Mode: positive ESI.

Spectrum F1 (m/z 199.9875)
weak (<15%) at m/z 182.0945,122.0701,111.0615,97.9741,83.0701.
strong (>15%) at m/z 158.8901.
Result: Likely inorganic or metal-containing ion. The spectrum may be mixed. It comes off at 44.5 min. CE 35.

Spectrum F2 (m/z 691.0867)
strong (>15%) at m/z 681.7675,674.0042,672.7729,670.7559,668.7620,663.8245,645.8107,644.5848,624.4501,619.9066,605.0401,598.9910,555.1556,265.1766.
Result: Likely inorganic or metal-containing ion. The spectrum may be mixed. It comes off at 44.1 min. CE 35.

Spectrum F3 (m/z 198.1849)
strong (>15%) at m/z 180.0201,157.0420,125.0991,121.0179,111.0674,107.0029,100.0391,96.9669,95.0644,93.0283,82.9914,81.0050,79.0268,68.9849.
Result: Unknown. The spectrum may be mixed. It comes off at 44.3 min. CE 35.

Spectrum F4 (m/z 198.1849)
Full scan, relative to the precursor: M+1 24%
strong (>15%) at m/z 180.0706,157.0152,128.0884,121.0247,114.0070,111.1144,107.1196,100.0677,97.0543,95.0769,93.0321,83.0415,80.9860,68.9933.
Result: Ion formula probably C12H24NO+. Much of the strong signal is not assigned to this ion. It comes off at 44.3 min. CE 35.

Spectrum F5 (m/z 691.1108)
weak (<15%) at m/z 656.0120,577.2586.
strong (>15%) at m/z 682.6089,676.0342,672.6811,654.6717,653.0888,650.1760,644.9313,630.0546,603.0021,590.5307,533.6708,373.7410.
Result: Likely inorganic or metal-containing ion. The spectrum may be mixed. It comes off at 44.2 min. CE 35.

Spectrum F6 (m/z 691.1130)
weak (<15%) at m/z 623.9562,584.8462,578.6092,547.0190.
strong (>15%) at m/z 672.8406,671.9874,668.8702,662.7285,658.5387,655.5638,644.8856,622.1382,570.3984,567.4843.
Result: Likely inorganic or metal-containing ion. The spectrum may be mixed. It comes off at 44.3 min. CE 35.

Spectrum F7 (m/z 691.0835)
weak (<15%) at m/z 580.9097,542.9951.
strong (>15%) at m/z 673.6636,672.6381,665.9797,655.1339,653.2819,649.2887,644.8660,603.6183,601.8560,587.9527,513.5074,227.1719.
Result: Likely inorganic or metal-containing ion. The spectrum may be mixed. It comes off at 44.2 min. CE 35.

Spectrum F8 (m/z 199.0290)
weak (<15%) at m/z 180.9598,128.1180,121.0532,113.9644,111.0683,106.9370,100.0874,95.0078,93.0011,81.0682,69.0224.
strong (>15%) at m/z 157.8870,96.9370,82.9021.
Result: No confident match or formula. It comes off at 44.0 min. CE 35.

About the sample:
Acquired on: LTQ-FT (Thermo Fisher Scientific)
This injection: a blank or control run
Dataset: LC-MS analysis of parsley
Repository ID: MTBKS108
